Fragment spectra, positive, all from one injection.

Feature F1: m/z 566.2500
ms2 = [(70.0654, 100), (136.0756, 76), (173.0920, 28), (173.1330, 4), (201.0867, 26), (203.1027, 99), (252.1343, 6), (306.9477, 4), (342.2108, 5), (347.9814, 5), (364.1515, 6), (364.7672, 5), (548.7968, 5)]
By mass alone: 173.0920 C7H13N2O3+, 136.0756 C8H10NO+, 70.0654 C4H8N+. Often a marker: 136.0756 (tyrosine immonium), 70.0654 (proline immonium); isomers are possible. Ranked ion formulas (unconfirmed): C30H36N3O8+ (score 0.19, explains 80%). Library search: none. Retention 2.4 min.

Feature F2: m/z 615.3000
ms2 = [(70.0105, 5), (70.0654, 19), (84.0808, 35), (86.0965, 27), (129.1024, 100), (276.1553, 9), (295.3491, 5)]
By mass alone: 129.1024 C6H13N2O+, 86.0965 C5H12N+, 84.0808 C5H10N+, 70.0654 C4H8N+. Often a marker: 86.0965 (leucine or isoleucine immonium), 84.0808 (lysine or pipecolate immonium), 70.0654 (proline immonium); isomers are possible. Formula: undetermined. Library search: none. Retention 2.5 min.

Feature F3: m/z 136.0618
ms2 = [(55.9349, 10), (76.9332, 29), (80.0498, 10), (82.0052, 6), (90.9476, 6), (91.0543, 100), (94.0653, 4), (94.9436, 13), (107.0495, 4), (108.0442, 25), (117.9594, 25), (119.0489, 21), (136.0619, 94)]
Best ion formula, uncertain: C5H6N5+. Retention 2.6 min.

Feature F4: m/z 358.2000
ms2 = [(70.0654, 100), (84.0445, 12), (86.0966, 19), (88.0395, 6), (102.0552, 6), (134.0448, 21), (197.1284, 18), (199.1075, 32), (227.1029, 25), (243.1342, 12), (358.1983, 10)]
By mass alone: 102.0552 C4H8NO2+, 88.0395 C3H6NO2+, 86.0966 C5H12N+, 84.0445 C4H6NO+, 70.0654 C4H8N+. Often a marker: 86.0966 (leucine or isoleucine immonium), 70.0654 (proline immonium); isomers are possible. Formula: undetermined. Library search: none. Retention 2.7 min.

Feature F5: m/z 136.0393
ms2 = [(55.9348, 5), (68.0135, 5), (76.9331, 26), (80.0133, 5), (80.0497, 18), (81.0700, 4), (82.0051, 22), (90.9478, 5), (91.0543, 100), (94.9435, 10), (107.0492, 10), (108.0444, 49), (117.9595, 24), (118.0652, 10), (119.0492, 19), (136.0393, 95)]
Ion formula C7H6NO2+; adduct and structure open. Retention 2.8 min.

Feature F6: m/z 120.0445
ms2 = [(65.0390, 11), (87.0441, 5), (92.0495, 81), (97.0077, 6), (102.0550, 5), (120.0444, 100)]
[M+H-H2O]+ of C7H7NO2, probably 2-Aminobenzoic acid, Nc1ccccc1C(=O)O. Confidence 0.76. Retention 3.0 min.
Fragment ions: 120.0444 C7H6NO+ precursor | 92.0495 C6H6N+ loss of CO | 65.0390 C5H5+ loss of C2HNO
Ranked candidates for C7H7NO2 [M+H-H2O]+: 76% 2-Aminobenzoic acid, Nc1ccccc1C(=O)O | 24% not listed

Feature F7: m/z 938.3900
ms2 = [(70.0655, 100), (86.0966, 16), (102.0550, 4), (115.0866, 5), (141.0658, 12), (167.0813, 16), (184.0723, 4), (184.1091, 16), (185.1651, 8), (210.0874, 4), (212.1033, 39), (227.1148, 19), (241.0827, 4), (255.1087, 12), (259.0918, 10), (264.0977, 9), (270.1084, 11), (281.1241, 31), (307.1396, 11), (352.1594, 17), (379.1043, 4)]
By mass alone: 141.0658 C6H9N2O2+, 86.0966 C5H12N+, 70.0655 C4H8N+. Often a marker: 70.0655 (proline immonium); isomers are possible. Formula: undetermined. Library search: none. Retention 3.2 min.

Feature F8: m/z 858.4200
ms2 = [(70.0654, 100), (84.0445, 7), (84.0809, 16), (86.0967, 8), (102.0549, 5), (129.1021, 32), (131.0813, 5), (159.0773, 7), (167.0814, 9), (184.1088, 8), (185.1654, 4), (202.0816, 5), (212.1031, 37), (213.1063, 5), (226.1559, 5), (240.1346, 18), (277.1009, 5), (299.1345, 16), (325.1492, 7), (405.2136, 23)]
By mass alone: 167.0814 C8H11N2O2+, 129.1021 C6H13N2O+, 102.0549 C4H8NO2+, 86.0967 C5H12N+, 84.0809 C5H10N+, 84.0445 C4H6NO+, 70.0654 C4H8N+. Often a marker: 84.0809 (lysine or pipecolate immonium), 70.0654 (proline immonium); isomers are possible. Formula: undetermined. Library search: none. Retention 3.2 min.

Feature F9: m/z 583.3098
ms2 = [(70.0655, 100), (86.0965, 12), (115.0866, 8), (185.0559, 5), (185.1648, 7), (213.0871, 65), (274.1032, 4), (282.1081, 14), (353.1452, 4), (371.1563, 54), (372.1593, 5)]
By mass alone: 115.0866 C5H11N2O+, 86.0965 C5H12N+, 70.0655 C4H8N+. Often a marker: 70.0655 (proline immonium); isomers are possible. Formula: undetermined. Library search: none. Retention 3.5 min.

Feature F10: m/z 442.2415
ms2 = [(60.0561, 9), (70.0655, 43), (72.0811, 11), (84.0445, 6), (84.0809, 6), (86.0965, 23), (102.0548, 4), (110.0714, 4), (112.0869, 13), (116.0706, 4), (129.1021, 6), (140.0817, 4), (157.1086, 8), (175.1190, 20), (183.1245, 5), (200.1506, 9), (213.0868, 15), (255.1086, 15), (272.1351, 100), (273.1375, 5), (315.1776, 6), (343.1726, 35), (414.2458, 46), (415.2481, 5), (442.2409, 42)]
Precursor loses CO to 414.2458. By mass alone: 157.1086 C6H13N4O+, 129.1021 C6H13N2O+, 112.0869 C5H10N3+, 86.0965 C5H12N+, 84.0809 C5H10N+, 84.0445 C4H6NO+, 72.0811 C4H10N+, 70.0655 C4H8N+. Often a marker: 86.0965 (leucine or isoleucine immonium), 70.0655 (proline immonium); isomers are possible. Formula: undetermined. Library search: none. Retention 3.7 min.

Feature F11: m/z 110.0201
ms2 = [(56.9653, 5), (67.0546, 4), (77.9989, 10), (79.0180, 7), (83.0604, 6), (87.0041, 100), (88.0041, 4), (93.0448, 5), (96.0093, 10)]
Formula: undetermined. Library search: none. Retention 3.9 min.

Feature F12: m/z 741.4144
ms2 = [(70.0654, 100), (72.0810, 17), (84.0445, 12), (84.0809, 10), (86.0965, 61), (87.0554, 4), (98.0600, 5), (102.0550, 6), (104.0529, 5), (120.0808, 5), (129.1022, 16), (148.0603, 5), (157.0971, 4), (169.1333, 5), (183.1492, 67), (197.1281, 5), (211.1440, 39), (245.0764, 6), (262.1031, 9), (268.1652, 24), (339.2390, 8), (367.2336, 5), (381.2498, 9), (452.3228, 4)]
By mass alone: 129.1022 C6H13N2O+, 120.0808 C8H10N+, 102.0550 C4H8NO2+, 86.0965 C5H12N+, 84.0809 C5H10N+, 84.0445 C4H6NO+, 72.0810 C4H10N+, 70.0654 C4H8N+. Often a marker: 86.0965 (leucine or isoleucine immonium), 70.0654 (proline immonium); isomers are possible. Formula: undetermined. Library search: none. Retention 4.0 min.

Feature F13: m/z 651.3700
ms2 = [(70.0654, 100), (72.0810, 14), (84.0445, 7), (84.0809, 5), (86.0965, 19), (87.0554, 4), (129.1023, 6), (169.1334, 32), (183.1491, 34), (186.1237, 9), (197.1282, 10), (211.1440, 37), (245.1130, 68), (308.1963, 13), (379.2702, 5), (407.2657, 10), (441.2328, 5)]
Best ion formula, uncertain: C31H51N6O9+. This ion alone may not settle the call. Confidence 0.60. Retention 4.0 min.
Fragment ions: 441.2328 C20H33N4O7+ | 308.1963 C16H26N3O3+ | 245.1130 C10H17N2O5+ | 211.1440 C11H19N2O2+ | 197.1282 C10H17N2O2+ | 186.1237 C8H16N3O2+ | 183.1491 C10H19N2O+ | 169.1334 C9H17N2O+ | 129.1023 C6H13N2O+ | 87.0554 C3H7N2O+ | 86.0965 C5H12N+ | 84.0809 C5H10N+ | 84.0445 C4H6NO+ | 72.0810 C4H10N+ | 70.0654 C4H8N+

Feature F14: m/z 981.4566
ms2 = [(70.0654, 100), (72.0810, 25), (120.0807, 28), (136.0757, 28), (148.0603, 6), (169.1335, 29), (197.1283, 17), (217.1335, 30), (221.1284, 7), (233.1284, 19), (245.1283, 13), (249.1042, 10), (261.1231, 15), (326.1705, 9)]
Best ion formula, uncertain: C47H65N8O15+. Likely class: Carboxylic acids and derivatives. Confidence 0.74. Retention 4.2 min.
Fragment ions: 326.1705 C15H24N3O5+ | 261.1231 C14H17N2O3+ | 245.1283 C14H17N2O2+ | 233.1284 C13H17N2O2+ | 221.1284 C12H17N2O2+ | 217.1335 C13H17N2O+ | 197.1283 C10H17N2O2+ | 169.1335 C9H17N2O+ | 148.0603 C5H10NO4+ | 136.0757 C8H10NO+ | 120.0807 C8H10N+ | 72.0810 C4H10N+ | 70.0654 C4H8N+

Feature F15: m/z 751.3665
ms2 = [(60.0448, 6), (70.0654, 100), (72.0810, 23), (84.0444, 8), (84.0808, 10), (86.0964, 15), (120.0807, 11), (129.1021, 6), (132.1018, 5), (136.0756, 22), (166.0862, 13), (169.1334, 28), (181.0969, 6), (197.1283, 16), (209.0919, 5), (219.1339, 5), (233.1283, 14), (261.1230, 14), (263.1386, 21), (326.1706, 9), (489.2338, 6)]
[M+H]+ of C38H50N6O10; a weak lead is CC(C)C(NC(=O)C1CCCN1C(=O)C(N)Cc1ccc(O)cc1)C(=O)NC(CCC(=O)O)C(=O)N1CCCC1C(=O)NC(Cc1ccccc1)C(=O)O or something close to it. Likely class: Carboxylic acids and derivatives. Confidence 0.62. Retention 4.3 min.
Fragment ions: 489.2338 C24H33N4O7+ | 326.1706 C15H24N3O5+ | 263.1386 C14H19N2O3+ | 261.1230 C14H17N2O3+ | 233.1283 C13H17N2O2+ | 219.1339 C9H19N2O4+ | 209.0919 C10H13N2O3+ | 197.1283 C10H17N2O2+ | 181.0969 C9H13N2O2+ | 169.1334 C9H17N2O+ | 166.0862 C9H12NO2+ | 136.0756 C8H10NO+ | 132.1018 C6H14NO2+ | 129.1021 C6H13N2O+ | 120.0807 C8H10N+ | 86.0964 C5H12N+ | 84.0808 C5H10N+ | 84.0444 C4H6NO+ | 72.0810 C4H10N+ | 70.0654 C4H8N+ | 60.0448 C2H6NO+
Ranked candidates for C38H50N6O10 [M+H]+: 62% CC(C)C(NC(=O)C1CCCN1C(=O)C(N)Cc1ccc(O)cc1)C(=O)NC(CCC(=O)O)C(=O)N1CCCC1C(=O)NC(Cc1ccccc1)C(=O)O | 38% not listed

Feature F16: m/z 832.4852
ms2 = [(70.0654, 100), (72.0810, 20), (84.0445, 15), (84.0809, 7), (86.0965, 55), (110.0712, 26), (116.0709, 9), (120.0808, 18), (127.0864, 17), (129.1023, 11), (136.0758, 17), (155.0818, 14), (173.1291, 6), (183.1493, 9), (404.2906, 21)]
By mass alone: 155.0818 C7H11N2O2+, 136.0758 C8H10NO+, 129.1023 C6H13N2O+, 127.0864 C6H11N2O+, 120.0808 C8H10N+, 116.0709 C5H10NO2+, 110.0712 C5H8N3+, 86.0965 C5H12N+, 84.0809 C5H10N+, 84.0445 C4H6NO+, 72.0810 C4H10N+, 70.0654 C4H8N+. Often a marker: 136.0758 (tyrosine immonium), 120.0808 (phenylalanine immonium), 110.0712 (histidine immonium); isomers are possible. Formula: undetermined. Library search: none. Retention 5.0 min.

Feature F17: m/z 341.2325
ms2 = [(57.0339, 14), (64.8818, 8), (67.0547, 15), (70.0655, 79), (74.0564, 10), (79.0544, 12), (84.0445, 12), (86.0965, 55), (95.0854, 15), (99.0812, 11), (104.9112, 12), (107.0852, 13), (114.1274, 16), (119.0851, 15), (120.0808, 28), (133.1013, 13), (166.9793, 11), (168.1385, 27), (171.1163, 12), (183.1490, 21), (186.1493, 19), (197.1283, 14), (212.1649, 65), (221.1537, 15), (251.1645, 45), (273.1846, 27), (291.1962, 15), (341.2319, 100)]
By mass alone: 168.1385 C10H18NO+, 133.1013 C10H13+, 120.0808 C8H10N+, 119.0851 C9H11+, 114.1274 C7H16N+, 107.0852 C8H11+, 99.0812 C6H11O+, 95.0854 C7H11+, 86.0965 C5H12N+, 84.0445 C4H6NO+, 79.0544 C6H7+, 70.0655 C4H8N+, 67.0547 C5H7+, 57.0339 C3H5O+. Often a marker: 120.0808 (phenylalanine immonium), 86.0965 (leucine or isoleucine immonium), 84.0445 (glutamate or glutamine fragment); isomers are possible. Formula: undetermined. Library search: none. Retention 5.3 min.

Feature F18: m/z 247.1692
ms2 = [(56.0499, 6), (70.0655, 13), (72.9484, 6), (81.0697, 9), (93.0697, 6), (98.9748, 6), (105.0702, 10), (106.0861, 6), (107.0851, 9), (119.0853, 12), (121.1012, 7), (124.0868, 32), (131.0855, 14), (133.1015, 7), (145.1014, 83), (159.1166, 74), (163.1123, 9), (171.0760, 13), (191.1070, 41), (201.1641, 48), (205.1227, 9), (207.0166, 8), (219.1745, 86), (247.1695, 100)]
Precursor loses CO to 219.1745, C3H6 to 205.1227, CH2O2 to 201.1641, C4H8 to 191.1070. By mass alone: 163.1123 C11H15O+, 159.1166 C12H15+, 145.1014 C11H13+, 133.1015 C10H13+, 131.0855 C10H11+, 121.1012 C9H13+, 119.0853 C9H11+, 107.0851 C8H11+, 105.0702 C8H9+, 93.0697 C7H9+, 81.0697 C6H9+, 70.0655 C4H8N+, 56.0499 C3H6N+. Often a marker: 70.0655 (proline immonium); isomers are possible. Formula: undetermined. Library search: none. Retention 5.5 min.

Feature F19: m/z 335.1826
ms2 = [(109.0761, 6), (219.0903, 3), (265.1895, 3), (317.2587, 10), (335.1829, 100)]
Best ion formula, uncertain: C17H28NaO5+. This ion alone may not settle the call. Retention 5.6 min.

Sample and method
Organism or sample type: Escherichia coli
MS platform: Q Exactive
Preparation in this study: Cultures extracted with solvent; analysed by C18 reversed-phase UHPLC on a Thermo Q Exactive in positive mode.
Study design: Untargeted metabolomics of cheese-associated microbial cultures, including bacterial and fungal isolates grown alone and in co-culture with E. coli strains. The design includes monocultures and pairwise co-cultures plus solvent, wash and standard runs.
Method: C18 RP-UHPLC positive, Q Exactive
Project: cheese cultures - Jan 2018
